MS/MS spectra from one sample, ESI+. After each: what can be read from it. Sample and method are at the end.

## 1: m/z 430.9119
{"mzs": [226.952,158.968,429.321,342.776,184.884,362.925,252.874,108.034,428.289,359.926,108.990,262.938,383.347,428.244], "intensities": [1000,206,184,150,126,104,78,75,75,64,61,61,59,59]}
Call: Likely inorganic or metal-containing ion. This scan alone may not settle the call. Retention 9.3 min.

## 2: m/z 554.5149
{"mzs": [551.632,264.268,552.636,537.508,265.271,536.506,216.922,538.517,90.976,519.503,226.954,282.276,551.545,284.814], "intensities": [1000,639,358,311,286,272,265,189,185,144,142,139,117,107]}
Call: Composition C34H68NO4+; not identified further. Much of the strong signal is not assigned to this ion. Retention 9.4 min.

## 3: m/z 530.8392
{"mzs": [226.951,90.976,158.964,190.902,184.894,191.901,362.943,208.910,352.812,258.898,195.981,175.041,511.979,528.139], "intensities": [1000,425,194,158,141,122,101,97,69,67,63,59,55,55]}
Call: Likely inorganic or metal-containing ion. This scan alone may not settle the call. Retention 9.4 min.

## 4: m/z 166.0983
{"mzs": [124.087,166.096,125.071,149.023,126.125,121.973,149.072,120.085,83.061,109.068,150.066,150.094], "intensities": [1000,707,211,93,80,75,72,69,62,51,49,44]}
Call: Neutral losses: C2H2O to 124.087. Tentative formulas, best first: C8H12N3O+, score 0.83. The first would be C8H11N3O as [M+H]+. Assuming C8H12N3O+: fragments: 150.066 C7H8N3O+, 149.072 C8H9N2O+, 125.071 C6H9N2O+, 124.087 C6H10N3+, 83.061 C4H7N2+. Retention 9.5 min.

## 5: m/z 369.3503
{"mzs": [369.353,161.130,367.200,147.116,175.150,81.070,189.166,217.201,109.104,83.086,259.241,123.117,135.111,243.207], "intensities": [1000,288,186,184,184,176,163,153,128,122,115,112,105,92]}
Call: Ion formula probably C27H45+. Retention 9.5 min.

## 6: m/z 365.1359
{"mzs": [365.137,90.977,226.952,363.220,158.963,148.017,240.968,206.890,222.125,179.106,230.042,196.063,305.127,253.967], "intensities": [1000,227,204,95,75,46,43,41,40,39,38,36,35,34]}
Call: Ion formula probably C20H22NaO5+. This scan alone may not settle the call. Retention 9.5 min.

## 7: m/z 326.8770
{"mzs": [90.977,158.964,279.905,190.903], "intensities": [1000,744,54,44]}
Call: Likely inorganic or metal-containing ion. Retention 9.5 min.

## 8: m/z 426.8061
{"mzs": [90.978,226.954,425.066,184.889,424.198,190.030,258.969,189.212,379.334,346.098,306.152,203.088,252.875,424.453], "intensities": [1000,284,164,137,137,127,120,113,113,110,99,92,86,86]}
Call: Ion formula probably C9H6Cl6NaO3S+. Retention 9.6 min.
Structure candidates for C9H6Cl6O3S [M+Na]+, most likely first: Endosulfan, O=S1OCC2C(CO1)C1(Cl)C(Cl)=C(Cl)C2(Cl)C1(Cl)Cl 0.47 | not listed 0.53
Peak assignments: 252.875 C6H2Cl4NaO+ | 226.954 C7H5ClNaO3S+ | 90.978 C3NaO2+

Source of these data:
Organism or sample type: Homo sapiens
MS platform: impact
Study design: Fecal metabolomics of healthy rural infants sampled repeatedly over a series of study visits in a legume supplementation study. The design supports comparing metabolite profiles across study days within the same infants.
This injection: method: C18 reverse phase, ESI positive, Maxis Impact HD; extract: ethanol-water (9:1); clinical group: healthy; material: feces; time: day 0
Dataset: Malawi Legume Study
